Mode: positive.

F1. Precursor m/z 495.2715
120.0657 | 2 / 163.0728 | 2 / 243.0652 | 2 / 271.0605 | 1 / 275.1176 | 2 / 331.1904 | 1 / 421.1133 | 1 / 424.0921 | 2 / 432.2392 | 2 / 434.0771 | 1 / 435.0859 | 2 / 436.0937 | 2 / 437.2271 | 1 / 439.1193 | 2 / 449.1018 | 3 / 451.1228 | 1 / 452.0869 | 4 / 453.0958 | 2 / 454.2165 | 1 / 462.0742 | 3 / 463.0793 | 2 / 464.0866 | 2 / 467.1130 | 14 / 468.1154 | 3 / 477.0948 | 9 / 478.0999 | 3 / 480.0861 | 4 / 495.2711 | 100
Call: Ion formula C28H40NaO6+; adduct and structure open. A better scan would help confirm this. Eluted at 308 s.

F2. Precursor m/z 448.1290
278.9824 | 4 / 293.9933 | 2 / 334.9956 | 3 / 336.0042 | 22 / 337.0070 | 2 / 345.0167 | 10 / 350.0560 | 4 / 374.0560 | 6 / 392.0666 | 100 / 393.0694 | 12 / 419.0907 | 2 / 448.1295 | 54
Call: Reads as metal adduct ion. (p = 0.50). Eluted at 309 s.

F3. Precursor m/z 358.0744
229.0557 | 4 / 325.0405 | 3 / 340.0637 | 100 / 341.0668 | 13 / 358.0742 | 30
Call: Neutral losses: H2O to 340.0637. Tentative formulas, best first: C18H16NO5S+ (82% of fragment height). The first would be C18H15NO5S as [M+H]+. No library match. Eluted at 309 s.

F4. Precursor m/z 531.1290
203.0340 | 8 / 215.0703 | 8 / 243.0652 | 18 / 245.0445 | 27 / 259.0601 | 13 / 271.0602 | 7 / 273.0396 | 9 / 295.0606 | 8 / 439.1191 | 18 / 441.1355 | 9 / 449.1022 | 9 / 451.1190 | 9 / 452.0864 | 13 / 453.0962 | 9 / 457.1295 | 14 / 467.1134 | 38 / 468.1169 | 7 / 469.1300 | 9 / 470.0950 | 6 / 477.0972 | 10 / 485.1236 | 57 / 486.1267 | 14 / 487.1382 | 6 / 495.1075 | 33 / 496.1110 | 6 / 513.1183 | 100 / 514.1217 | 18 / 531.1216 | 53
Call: Neutral losses: H2O to 513.1183, 2 H2O to 495.1075, CH2O2 to 485.1236, CH2O2 + H2O to 467.1134. Tentative formulas, best first: C26H25N2NaO7P+ (91% of fragment height). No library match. Eluted at 309 s.

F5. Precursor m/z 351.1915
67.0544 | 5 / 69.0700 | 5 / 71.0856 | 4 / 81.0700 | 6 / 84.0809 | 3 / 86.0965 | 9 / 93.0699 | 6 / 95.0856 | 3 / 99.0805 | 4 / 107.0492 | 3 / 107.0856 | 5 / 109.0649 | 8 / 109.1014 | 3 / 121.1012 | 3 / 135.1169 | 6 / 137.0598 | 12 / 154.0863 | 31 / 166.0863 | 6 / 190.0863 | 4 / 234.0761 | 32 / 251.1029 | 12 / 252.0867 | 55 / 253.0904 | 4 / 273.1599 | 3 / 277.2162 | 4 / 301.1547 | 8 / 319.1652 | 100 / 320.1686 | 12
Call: Neutral losses: CH4O to 319.1652. Tentative formulas, best first: C18H27N2O5+ (92% of fragment height). The first would be C18H26N2O5 as [M+H]+. Assuming C18H27N2O5+: fragment formulas: 319.1652 C17H23N2O4+, 301.1547 C17H21N2O3+, 252.0867 C12H14NO5+, 251.1029 C12H15N2O4+, 234.0761 C12H12NO4+, 166.0863 C9H12NO2+, 154.0863 C8H12NO2+, 137.0598 C8H9O2+, 135.1169 C10H15+, 109.0649 C7H9O+, 107.0856 C8H11+, 93.0699 C7H9+, 86.0965 C5H12N+, 81.0700 C6H9+, 71.0856 C5H11+, 69.0700 C5H9+, 67.0544 C5H7+. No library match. Eluted at 310 s.

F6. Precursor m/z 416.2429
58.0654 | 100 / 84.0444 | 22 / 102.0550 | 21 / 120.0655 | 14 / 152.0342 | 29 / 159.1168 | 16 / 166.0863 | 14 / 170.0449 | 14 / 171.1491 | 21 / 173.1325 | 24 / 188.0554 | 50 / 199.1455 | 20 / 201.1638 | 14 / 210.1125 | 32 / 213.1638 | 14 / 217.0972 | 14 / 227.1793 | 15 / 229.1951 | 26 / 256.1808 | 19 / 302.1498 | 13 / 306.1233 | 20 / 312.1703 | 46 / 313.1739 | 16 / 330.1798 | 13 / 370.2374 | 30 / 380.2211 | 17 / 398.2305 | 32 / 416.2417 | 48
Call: C24H34NO5+; most likely C24H33NO5 as [M+H]+. No structure assigned. A better scan would help confirm this. (p = 0.76). Eluted at 310 s.
Assigned peaks: 58.0654 C3H8N+ | 84.0444 C4H6NO+ | 102.0550 C4H8NO2+ | 120.0655 C4H10NO3+ | 152.0342 C7H6NO3+ | 159.1168 C12H15+ | 166.0863 C9H12NO2+ | 170.0449 C7H8NO4+ | 173.1325 C13H17+ | 188.0554 C7H10NO5+ | 201.1638 C15H21+ | 210.1125 C11H16NO3+ | 213.1638 C16H21+ | 227.1793 C17H23+ | 229.1951 C17H25+ | 370.2374 C23H32NO3+ (loss of CH2O2) | 380.2211 C24H30NO3+ (loss of 2 H2O) | 416.2417 C24H34NO5+ (precursor)

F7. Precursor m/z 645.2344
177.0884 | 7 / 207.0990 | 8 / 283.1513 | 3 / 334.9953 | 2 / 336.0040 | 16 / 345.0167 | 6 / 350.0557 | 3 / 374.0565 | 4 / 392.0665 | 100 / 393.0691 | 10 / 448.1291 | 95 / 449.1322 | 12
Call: Tentative composition C33H39O13+. What was isolated is the M+2 isotope of that ion. Eluted at 310 s.

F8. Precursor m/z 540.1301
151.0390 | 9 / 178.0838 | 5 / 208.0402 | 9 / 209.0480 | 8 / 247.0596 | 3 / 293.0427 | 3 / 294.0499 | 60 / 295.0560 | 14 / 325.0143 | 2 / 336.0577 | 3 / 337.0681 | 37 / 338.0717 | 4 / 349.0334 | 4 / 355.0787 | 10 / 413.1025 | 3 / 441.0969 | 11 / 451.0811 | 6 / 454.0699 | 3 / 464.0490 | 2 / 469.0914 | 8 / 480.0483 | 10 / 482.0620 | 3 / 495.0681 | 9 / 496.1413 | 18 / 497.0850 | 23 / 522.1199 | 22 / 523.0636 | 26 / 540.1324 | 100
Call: Neutral losses: H2O to 522.1199, CO2 to 496.1413. No formula scored well. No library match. Eluted at 310 s.

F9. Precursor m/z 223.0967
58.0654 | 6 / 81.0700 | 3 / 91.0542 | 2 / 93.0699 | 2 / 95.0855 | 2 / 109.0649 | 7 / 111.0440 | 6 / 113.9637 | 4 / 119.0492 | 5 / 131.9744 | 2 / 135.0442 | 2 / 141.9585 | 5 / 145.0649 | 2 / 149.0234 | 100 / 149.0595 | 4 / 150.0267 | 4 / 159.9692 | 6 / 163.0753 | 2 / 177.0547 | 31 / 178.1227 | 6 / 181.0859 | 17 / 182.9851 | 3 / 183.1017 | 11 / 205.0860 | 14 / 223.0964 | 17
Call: Tentatively Diethyl phthalate, CCOC(=O)c1ccccc1C(=O)OCC (C12H14O4, [M+H]+). (p = 0.66). Eluted at 310 s.
Assigned peaks: 109.0649 C7H9O+ | 111.0440 C6H7O2+ | 119.0492 C8H7O+ | 149.0234 C8H5O3+ (loss of C4H10O) | 149.0595 C9H9O2+ (loss of C3H6O2) | 177.0547 C10H9O3+ (loss of C2H6O) | 181.0859 C10H13O3+ (loss of C2H2O) | 205.0860 C12H13O3+ (loss of H2O) | 223.0964 C12H15O4+ (precursor)
Structure candidates for C12H14O4 [M+H]+, most likely first: Diethyl phthalate, CCOC(=O)c1ccccc1C(=O)OCC 66% | not listed 34%

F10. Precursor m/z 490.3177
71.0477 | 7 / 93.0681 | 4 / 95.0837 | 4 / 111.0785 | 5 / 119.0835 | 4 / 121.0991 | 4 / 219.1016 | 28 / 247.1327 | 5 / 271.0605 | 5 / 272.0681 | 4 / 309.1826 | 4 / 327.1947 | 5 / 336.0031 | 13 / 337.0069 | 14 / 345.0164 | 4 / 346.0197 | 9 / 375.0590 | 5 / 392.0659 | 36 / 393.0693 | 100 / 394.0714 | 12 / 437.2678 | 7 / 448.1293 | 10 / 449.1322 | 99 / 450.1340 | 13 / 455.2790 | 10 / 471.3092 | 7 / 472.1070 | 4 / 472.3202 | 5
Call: Tentative composition C28H44NO6+. A better scan would help confirm this. Much of the strong signal is not assigned to this ion. Eluted at 311 s.

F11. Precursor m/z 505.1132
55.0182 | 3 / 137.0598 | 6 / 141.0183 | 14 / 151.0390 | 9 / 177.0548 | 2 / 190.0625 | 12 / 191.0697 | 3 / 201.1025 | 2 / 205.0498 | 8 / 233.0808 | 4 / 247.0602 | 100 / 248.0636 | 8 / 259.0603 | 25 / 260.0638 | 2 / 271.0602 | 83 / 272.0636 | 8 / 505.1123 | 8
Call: Tentative composition C27H21O10+. (p = 0.65). Eluted at 312 s.
Assigned peaks: 137.0598 C8H9O2+ | 141.0183 C6H5O4+ | 151.0390 C8H7O3+ | 190.0625 C11H10O3+• | 205.0498 C11H9O4+ | 233.0808 C13H13O4+ | 247.0602 C13H11O5+ | 259.0603 C14H11O5+ | 271.0602 C15H11O5+ | 505.1123 C27H21O10+ (precursor)
Structure candidates for C27H20O10 [M+H]+, most likely first: O=c1oc(C=Cc2ccc(O)c(O)c2)cc(O)c1Cc1c(O)cc(C=Cc2ccc(O)c(O)c2)oc1=O 24% | not listed 76%

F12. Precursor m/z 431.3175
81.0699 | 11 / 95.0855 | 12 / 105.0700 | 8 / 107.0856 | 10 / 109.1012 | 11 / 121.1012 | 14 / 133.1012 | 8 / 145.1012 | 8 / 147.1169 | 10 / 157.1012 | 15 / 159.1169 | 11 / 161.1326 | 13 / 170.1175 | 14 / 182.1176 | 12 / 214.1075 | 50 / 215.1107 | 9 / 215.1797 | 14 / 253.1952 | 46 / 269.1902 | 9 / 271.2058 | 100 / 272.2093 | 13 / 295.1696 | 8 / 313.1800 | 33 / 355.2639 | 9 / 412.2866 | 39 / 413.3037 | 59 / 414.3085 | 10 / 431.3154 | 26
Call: Tentative composition C27H43O4+. A better scan would help confirm this. (p = 0.62). Eluted at 313 s.
Assigned peaks: 81.0699 C6H9+ | 95.0855 C7H11+ | 105.0700 C8H9+ | 107.0856 C8H11+ | 109.1012 C8H13+ | 121.1012 C9H13+ | 133.1012 C10H13+ | 145.1012 C11H13+ | 147.1169 C11H15+ | 157.1012 C12H13+ | 159.1169 C12H15+ | 161.1326 C12H17+ | 215.1797 C16H23+ | 253.1952 C19H25+ | 269.1902 C19H25O+ | 271.2058 C19H27O+ | 355.2639 C24H35O2+ (loss of C3H8O2) | 431.3154 C27H43O4+ (precursor)

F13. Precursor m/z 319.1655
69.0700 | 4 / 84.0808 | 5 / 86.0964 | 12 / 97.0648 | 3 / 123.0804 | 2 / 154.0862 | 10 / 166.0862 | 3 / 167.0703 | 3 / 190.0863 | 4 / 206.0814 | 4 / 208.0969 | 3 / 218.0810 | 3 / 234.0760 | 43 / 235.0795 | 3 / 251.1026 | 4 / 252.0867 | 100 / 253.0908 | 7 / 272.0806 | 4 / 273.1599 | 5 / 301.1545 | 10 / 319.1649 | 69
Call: C17H23N2O4+; most likely C17H22N2O4 as [M+H]+. No structure assigned. Eluted at 313 s.

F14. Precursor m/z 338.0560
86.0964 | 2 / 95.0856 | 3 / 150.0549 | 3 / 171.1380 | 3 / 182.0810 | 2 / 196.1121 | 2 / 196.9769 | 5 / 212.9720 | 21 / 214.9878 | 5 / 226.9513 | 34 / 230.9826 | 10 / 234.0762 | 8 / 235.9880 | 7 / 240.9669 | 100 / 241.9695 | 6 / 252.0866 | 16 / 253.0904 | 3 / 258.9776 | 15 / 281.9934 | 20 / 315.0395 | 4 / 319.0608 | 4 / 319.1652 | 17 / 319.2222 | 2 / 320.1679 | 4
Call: Reads as inorganic or metal-containing ion. (p = 0.80). Eluted at 313 s.

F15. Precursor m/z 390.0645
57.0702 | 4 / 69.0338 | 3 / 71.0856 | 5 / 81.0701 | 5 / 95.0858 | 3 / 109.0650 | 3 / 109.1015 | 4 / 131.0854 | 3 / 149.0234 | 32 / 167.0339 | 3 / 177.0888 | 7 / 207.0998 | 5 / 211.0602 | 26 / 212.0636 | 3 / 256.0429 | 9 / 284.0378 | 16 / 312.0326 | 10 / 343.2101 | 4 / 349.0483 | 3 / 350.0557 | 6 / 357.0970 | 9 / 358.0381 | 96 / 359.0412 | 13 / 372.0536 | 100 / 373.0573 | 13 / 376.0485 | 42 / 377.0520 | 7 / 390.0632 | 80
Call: C18H16NO7S+; most likely C18H15NO7S as [M+H]+. No structure assigned. (p = 0.77). Eluted at 315 s.
Assigned peaks: 81.0701 C6H9+ | 149.0234 C8H5O3+ | 211.0602 C10H11O5+ | 256.0429 C14H10NO2S+ | 284.0378 C15H10NO3S+ | 312.0326 C16H10NO4S+ (loss of C2H6O3) | 358.0381 C17H12NO6S+ (loss of CH4O) | 372.0536 C18H14NO6S+ (loss of H2O) | 376.0485 C17H14NO7S+ (loss of CH2) | 390.0632 C18H16NO7S+ (precursor)

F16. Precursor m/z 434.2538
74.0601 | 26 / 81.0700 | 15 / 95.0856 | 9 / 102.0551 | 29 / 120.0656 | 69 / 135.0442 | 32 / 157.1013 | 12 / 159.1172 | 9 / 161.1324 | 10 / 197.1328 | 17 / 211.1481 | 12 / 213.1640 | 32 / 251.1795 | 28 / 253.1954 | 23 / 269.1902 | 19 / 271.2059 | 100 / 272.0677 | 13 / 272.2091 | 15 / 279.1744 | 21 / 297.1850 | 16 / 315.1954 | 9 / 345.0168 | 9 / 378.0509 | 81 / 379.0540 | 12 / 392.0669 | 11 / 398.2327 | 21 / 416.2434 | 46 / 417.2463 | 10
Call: C24H36NO6+; most likely C24H35NO6 as [M+H]+. No structure assigned. (p = 0.79). Eluted at 317 s.
Assigned peaks: 74.0601 C3H8NO+ | 81.0700 C6H9+ | 95.0856 C7H11+ | 102.0551 C4H8NO2+ | 120.0656 C4H10NO3+ | 135.0442 C8H7O2+ | 157.1013 C12H13+ | 159.1172 C12H15+ | 161.1324 C12H17+ | 197.1328 C15H17+ | 211.1481 C16H19+ | 213.1640 C16H21+ | 251.1795 C19H23+ | 253.1954 C19H25+ | 269.1902 C19H25O+ | 271.2059 C19H27O+ | 297.1850 C20H25O2+ | 315.1954 C20H27O3+ | 398.2327 C24H32NO4+ (loss of 2 H2O) | 416.2434 C24H34NO5+ (loss of H2O)

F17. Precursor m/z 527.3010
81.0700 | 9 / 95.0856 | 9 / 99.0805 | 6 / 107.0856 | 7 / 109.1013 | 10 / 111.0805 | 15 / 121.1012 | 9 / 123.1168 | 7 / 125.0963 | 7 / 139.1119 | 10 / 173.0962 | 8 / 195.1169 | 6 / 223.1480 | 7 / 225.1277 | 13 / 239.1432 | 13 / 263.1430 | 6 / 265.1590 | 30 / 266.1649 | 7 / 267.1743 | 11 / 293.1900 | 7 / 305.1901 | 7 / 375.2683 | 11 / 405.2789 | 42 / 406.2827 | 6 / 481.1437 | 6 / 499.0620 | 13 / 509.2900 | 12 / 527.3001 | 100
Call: Neutral losses: H2O to 509.2900. Tentative formulas, best first: C31H43O7+ (91% of fragment height). Assuming C31H43O7+: main product ions: 509.2900 C31H41O6+, 405.2789 C28H37O2+, 375.2683 C27H35O+, 305.1901 C22H25O+, 293.1900 C21H25O+, 267.1743 C19H23O+, 265.1590 C19H21O+, 263.1430 C19H19O+, 239.1432 C17H19O+, 225.1277 C16H17O+, 223.1480 C17H19+, 195.1169 C15H15+, 173.0962 C12H13O+, 139.1119 C9H15O+, 125.0963 C8H13O+, 123.1168 C9H15+, 121.1012 C9H13+, 111.0805 C7H11O+, 109.1013 C8H13+, 107.0856 C8H11+, 99.0805 C6H11O+, 95.0856 C7H11+, 81.0700 C6H9+. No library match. Eluted at 319 s.

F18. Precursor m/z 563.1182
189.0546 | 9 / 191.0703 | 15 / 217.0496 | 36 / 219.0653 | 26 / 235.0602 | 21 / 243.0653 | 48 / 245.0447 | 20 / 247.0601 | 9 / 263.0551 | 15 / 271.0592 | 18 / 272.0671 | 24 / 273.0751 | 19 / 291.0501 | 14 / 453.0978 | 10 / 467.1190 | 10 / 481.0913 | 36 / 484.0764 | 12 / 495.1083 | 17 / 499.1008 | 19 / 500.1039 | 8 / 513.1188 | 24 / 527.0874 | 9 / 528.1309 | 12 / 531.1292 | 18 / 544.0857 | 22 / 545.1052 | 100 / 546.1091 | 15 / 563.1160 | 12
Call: C29H23O12+; most likely C29H22O12 as [M+H]+. No structure assigned. (p = 0.95). Eluted at 320 s.
Assigned peaks: 189.0546 C11H9O3+ | 191.0703 C11H11O3+ | 217.0496 C12H9O4+ | 219.0653 C12H11O4+ | 235.0602 C12H11O5+ | 243.0653 C14H11O4+ | 245.0447 C13H9O5+ | 247.0601 C13H11O5+ | 263.0551 C13H11O6+ | 272.0671 C15H12O5+• | 273.0751 C15H13O5+ | 291.0501 C14H11O7+ | 453.0978 C27H17O7+ | 481.0913 C28H17O8+ (loss of CH6O4) | 563.1160 C29H23O12+ (precursor)

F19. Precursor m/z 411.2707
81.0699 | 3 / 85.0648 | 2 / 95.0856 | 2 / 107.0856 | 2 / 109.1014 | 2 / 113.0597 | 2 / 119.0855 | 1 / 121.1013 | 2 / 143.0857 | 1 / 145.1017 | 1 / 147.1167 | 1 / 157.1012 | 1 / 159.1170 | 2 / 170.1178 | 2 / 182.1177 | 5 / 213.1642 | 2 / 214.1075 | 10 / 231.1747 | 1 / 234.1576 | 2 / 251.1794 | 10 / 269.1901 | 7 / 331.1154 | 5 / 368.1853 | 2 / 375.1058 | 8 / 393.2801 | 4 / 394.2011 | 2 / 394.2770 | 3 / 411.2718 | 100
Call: Fragments with one fitting formula: 170.1178 C9H16NO2+, 159.1170 C12H15+, 157.1012 C12H13+, 147.1167 C11H15+, 145.1017 C11H13+, 143.0857 C11H11+, 121.1013 C9H13+, 119.0855 C9H11+, 113.0597 C6H9O2+, 109.1014 C8H13+, 107.0856 C8H11+, 95.0856 C7H11+, 85.0648 C5H9O+, 81.0699 C6H9+. No formula scored well. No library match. Eluted at 321 s.

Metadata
Source: Alternaria
Instrument: Q Exactive
Time: 3 weeks
Material: fungal culture extract
Method: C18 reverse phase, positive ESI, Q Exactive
Extract: ethyl acetate
Dataset: Chemical and Genetic Fungal Diversity
Keywords: LCMS, ALTERNARIA
